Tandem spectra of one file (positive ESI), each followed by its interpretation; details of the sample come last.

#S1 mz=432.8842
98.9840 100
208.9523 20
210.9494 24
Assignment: Likely inorganic or metal-containing ion. Retention time: 2.3 min.

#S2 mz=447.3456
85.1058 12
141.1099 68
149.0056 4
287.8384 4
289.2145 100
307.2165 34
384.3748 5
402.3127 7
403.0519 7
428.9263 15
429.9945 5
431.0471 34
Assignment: Ion formula probably C28H47O4+. Some main peaks are unassigned, so the spectrum may be mixed. Retention time: 2.4 min.

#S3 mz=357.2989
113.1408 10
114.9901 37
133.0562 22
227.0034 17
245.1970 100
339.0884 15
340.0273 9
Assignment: Composition C21H41O4+; not identified further. A better scan would help confirm this. Some main peaks are unassigned, so the spectrum may be mixed. Retention time: 2.4 min.

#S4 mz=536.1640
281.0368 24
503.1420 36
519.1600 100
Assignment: Likely siloxane background ion. A better scan would help confirm this. Retention time: 2.4 min.

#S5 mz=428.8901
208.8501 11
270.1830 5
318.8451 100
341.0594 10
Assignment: Composition C9H16Cl6O4P+; not identified further. A better scan would help confirm this. Some main peaks are unassigned, so the spectrum may be mixed. Retention time: 2.5 min.

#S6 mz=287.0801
177.0672 100 C7H14O3P+ (C2H7O3P lost)
287.0801 45 precursor
Assignment: Ion formula probably C9H21O6P2+. Retention time: 2.5 min.
Structure candidates for C9H20O6P2 [M+H]+, most likely first: CCC1(COP(C)(=O)OC)COP(C)(=O)OC1: 29%; none of these: 71%

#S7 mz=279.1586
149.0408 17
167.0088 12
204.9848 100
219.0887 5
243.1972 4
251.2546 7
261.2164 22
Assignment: Ion formula probably C16H23O4+. A better scan would help confirm this. Some main peaks are unassigned, so the spectrum may be mixed. Retention time: 2.6 min.

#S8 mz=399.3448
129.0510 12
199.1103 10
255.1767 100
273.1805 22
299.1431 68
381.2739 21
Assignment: Composition C24H47O4+; not identified further. A better scan would help confirm this. Some main peaks are unassigned, so the spectrum may be mixed. Retention time: 2.6 min.

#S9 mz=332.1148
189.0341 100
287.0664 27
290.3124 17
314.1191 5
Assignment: Formula candidates: C17H19ClN3O2+, score 0.12. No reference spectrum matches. Retention time: 2.7 min.

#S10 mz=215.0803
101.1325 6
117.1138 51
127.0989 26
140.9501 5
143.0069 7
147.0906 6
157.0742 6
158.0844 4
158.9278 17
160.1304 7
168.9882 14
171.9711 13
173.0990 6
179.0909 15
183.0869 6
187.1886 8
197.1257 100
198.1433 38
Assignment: Low-mass fragments fit 117.1138 C4H13N4+. No confident formula. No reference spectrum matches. Retention time: 2.8 min.

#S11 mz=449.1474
260.9918 13 C5H11O8P2+ (C14H20 lost)
337.0230 56 C11H15O8P2+ (C8H16 lost)
393.0853 100 C15H23O8P2+ (C4H8 lost)
449.1484 20 precursor
Assignment: Ion formula probably C19H31O8P2+. A better scan would help confirm this. Retention time: 2.8 min.
Structure candidates for C19H30O8P2 [M+H]+, most likely first: CC(C)(C)c1ccc(OP2(=O)OCC3(COP(=O)(O)OC3)CO2)c(C(C)(C)C)c1: 32%; none of these: 68%

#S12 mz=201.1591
121.1010 10 C9H13+ (CH8N2O2 lost)
139.1114 6 C9H15O+ (CH6N2O lost)
156.1380 9 C9H18NO+ (CH3NO lost)
166.1223 18 C10H16NO+ (H2O + NH3 lost)
184.1328 100 C10H18NO2+ (NH3 lost)
201.1593 12 precursor
Assignment: Tentatively decanediamide, NC(=O)CCCCCCCCC(N)=O or a related isomer (C10H20N2O2, [M+H]+). Class: Fatty Acyls. Retention time: 3.0 min.
Structure candidates for C10H20N2O2 [M+H]+, most likely first: decanediamide, NC(=O)CCCCCCCCC(N)=O: 38%; 2-methylnonanediamide, CC(CCCCCCC(N)=O)C(N)=O: 3%; none of these: 59%

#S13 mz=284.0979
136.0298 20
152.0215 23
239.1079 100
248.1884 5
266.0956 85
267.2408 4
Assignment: Composition C10H14N5O5+; not identified further. A better scan would help confirm this. Some main peaks are unassigned, so the spectrum may be mixed. Retention time: 3.2 min.

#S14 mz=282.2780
95.0854 5 C7H11+ (C11H25NO lost)
97.1010 7 C7H13+ (C11H23NO lost)
100.0755 4 C5H10NO+ (C13H26 lost)
109.1010 5 C8H13+ (C10H23NO lost)
111.1167 6 C8H15+ (C10H21NO lost)
114.0912 6 C6H12NO+ (C12H24 lost)
121.1009 4 C9H13+ (C9H23NO lost)
128.1067 6 C7H14NO+ (C11H22 lost)
135.1166 7 C10H15+ (C8H21NO lost)
142.1223 4 C8H16NO+ (C10H20 lost)
149.1322 6 C11H17+ (C7H19NO lost)
150.0771 4
156.1380 3 C9H18NO+ (C9H18 lost)
163.1478 4
177.1635 3
247.2415 26 C18H31+ (H2O + NH3 lost)
265.2520 27 C18H33O+ (NH3 lost)
282.2786 100 precursor
Assignment: A weak lead: FA 18:1 amide, C18H35NO, [M+H]+. Retention time: 3.2 min.

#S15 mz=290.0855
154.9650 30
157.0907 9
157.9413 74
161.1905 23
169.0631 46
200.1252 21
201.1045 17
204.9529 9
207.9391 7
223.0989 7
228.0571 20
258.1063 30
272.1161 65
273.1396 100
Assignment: Likely inorganic or metal-containing ion. A better scan would help confirm this. Retention time: 3.3 min.

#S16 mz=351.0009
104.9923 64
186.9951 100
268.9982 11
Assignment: Reads as salt cluster ion (C8H12O8Na5+). Retention time: 3.4 min.

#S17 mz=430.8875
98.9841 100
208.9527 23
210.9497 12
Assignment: Likely inorganic or metal-containing ion. Retention time: 3.6 min.

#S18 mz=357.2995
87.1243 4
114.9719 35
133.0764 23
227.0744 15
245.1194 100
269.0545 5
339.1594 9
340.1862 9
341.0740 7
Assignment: Ion formula probably C21H41O4+. A better scan would help confirm this. Some main peaks are unassigned, so the spectrum may be mixed. Retention time: 3.6 min.

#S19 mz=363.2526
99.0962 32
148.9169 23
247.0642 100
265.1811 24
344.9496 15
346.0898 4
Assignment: Composition C22H35O4+; not identified further. A better scan would help confirm this. Some main peaks are unassigned, so the spectrum may be mixed. Retention time: 3.7 min.

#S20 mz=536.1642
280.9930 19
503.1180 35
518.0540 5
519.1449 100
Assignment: Likely siloxane background ion. A better scan would help confirm this. Retention time: 3.7 min.

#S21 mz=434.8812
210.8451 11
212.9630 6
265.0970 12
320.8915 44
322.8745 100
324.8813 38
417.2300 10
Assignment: Likely inorganic or metal-containing ion. A better scan would help confirm this. Retention time: 3.8 min.

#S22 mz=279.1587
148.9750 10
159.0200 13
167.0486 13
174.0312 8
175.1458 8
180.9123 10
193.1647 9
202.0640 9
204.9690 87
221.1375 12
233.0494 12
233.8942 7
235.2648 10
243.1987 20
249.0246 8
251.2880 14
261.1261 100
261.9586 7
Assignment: Ion formula probably C16H23O4+. A better scan would help confirm this. Some main peaks are unassigned, so the spectrum may be mixed. Retention time: 3.8 min.

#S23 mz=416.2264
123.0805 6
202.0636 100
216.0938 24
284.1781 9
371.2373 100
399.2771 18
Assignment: Composition C20H34NO8+; not identified further. A better scan would help confirm this. Retention time: 3.9 min.

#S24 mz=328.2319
98.9838 6
133.0856 98 C6H13O3+ (C8H21NO4 lost)
174.1480 5 C9H20NO2+ (C5H14O5 lost)
177.1116 28 C8H17O4+ (C6H17NO3 lost)
195.1223 7 C8H19O5+ (C6H15NO2 lost)
196.0201 19
215.1393 5
239.1487 9 C10H23O6+ (C4H11NO lost)
283.1746 100 C12H27O7+ (C2H7N lost)
Assignment: Likely formula C14H30O7 ([M+NH4]+, ion C14H34NO7+). Retention time: 3.9 min.
Structure candidates for C14H30O7 [M+NH4]+, most likely first: CCOCCOCCOCCOCCOCCOCCO: 32%; none of these: 68%

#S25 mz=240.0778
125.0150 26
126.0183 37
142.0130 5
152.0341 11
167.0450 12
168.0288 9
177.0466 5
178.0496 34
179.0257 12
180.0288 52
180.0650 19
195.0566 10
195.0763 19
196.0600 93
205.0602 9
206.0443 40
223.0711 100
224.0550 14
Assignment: Composition C12H15ClNO2+; not identified further. A better scan would help confirm this. Some main peaks are unassigned, so the spectrum may be mixed. Retention time: 3.9 min.

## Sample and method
Species: Mus musculus
Instrument: LTQ Orbitrap Velos
Study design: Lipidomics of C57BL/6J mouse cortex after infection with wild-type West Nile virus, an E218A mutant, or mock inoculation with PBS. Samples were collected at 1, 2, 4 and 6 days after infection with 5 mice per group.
Treatment: wild-type West Nile virus
Time: 4 days
Method: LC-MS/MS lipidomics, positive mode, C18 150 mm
Extract: MPLEx chloroform/methanol, lipid phase
Strain: C57BL/6J
Material: brain cortex
Dataset: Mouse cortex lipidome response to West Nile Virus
